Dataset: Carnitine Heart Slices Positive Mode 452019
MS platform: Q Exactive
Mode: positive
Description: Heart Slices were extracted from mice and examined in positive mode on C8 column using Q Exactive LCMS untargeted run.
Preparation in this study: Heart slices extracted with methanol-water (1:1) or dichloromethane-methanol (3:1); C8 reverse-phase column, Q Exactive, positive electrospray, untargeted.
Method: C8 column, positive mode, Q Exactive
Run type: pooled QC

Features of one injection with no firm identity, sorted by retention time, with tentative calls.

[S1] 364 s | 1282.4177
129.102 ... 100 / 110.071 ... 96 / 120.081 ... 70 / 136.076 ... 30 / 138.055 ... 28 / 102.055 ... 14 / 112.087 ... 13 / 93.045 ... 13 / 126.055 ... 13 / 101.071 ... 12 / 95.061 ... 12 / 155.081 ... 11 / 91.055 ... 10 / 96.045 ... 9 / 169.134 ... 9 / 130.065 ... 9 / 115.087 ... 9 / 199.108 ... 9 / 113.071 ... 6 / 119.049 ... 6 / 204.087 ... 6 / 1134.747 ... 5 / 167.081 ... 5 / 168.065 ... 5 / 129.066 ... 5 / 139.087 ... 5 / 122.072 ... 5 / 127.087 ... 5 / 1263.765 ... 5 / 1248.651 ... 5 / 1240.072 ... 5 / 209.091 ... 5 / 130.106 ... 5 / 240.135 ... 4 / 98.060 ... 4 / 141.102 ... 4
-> Small ions: 130.065 C9H8N+, 129.066 C5H9N2O2+, 120.081 C8H10N+, 115.087 C5H11N2O+, 113.071 C5H9N2O+, 112.087 C5H10N3+, 110.071 C5H8N3+, 102.055 C4H8NO2+, 101.071 C4H9N2O+, 96.045 C5H6NO+, 95.061 C5H7N2+, 93.045 C5H5N2+, 91.055 C7H7+. Often a marker: 120.081 (phenylalanine immonium), 110.071 (histidine immonium); isomers are possible.

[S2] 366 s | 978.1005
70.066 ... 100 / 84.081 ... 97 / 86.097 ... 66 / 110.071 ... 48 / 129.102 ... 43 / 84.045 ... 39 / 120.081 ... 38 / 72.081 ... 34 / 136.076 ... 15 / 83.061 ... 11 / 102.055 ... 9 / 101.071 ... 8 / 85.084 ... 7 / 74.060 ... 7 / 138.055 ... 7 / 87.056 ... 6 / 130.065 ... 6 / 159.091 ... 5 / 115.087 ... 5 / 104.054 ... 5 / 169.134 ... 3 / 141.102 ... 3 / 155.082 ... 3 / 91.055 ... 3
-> Small ions: 130.065 C9H8N+, 120.081 C8H10N+, 115.087 C5H11N2O+, 110.071 C5H8N3+, 102.055 C4H8NO2+, 101.071 C4H9N2O+, 87.056 C3H7N2O+, 86.097 C5H12N+, 84.081 C5H10N+, 84.045 C4H6NO+, 83.061 C4H7N2+, 74.060 C3H8NO+, 72.081 C4H10N+, 70.066 C4H8N+. Often a marker: 120.081 (phenylalanine immonium), 110.071 (histidine immonium), 86.097 (leucine or isoleucine immonium); isomers are possible.

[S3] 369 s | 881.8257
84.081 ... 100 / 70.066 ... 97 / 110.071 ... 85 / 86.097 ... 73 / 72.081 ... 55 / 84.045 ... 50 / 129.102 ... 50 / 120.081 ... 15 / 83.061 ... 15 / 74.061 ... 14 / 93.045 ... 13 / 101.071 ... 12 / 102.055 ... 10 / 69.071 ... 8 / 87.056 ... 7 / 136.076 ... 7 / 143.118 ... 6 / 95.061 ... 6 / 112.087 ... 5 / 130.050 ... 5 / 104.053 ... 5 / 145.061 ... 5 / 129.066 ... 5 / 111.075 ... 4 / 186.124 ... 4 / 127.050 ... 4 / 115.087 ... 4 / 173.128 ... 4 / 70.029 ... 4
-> Small ions: 120.081 C8H10N+, 110.071 C5H8N3+, 102.055 C4H8NO2+, 101.071 C4H9N2O+, 95.061 C5H7N2+, 93.045 C5H5N2+, 87.056 C3H7N2O+, 86.097 C5H12N+, 84.081 C5H10N+, 84.045 C4H6NO+, 83.061 C4H7N2+, 74.061 C3H8NO+, 72.081 C4H10N+, 70.066 C4H8N+, 69.071 C5H9+. Often a marker: 120.081 (phenylalanine immonium), 110.071 (histidine immonium), 86.097 (leucine or isoleucine immonium); isomers are possible.

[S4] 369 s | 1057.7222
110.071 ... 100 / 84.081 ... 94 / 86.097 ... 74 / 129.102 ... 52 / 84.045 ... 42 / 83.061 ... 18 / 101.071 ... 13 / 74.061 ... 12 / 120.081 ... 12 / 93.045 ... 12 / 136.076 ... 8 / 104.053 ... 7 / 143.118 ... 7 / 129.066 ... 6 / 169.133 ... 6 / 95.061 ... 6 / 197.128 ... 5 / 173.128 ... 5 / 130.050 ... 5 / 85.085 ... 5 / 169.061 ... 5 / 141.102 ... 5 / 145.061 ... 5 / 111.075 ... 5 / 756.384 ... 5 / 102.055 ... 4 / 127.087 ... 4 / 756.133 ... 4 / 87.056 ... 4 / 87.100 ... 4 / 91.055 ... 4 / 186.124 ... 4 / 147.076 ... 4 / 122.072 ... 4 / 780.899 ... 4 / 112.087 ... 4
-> Small ions: 136.076 C8H10NO+, 130.050 C5H8NO3+, 129.066 C5H9N2O2+, 120.081 C8H10N+, 110.071 C5H8N3+, 101.071 C4H9N2O+, 95.061 C5H7N2+, 93.045 C5H5N2+, 86.097 C5H12N+, 84.081 C5H10N+, 84.045 C4H6NO+, 83.061 C4H7N2+, 74.061 C3H8NO+. Often a marker: 110.071 (histidine immonium), 86.097 (leucine or isoleucine immonium), 84.081 (lysine or pipecolate immonium); isomers are possible.

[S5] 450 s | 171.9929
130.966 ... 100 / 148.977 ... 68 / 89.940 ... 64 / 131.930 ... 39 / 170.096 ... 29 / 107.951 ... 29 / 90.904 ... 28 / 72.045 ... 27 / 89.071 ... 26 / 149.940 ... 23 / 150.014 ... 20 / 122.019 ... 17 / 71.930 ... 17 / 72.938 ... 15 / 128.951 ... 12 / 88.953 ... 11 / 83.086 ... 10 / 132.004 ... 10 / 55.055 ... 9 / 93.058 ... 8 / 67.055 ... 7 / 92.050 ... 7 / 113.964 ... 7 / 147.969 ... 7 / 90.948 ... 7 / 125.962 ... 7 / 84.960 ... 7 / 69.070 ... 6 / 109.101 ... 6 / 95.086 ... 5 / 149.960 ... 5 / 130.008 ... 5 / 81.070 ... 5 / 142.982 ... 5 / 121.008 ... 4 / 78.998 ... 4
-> Likely inorganic or metal-containing ion.
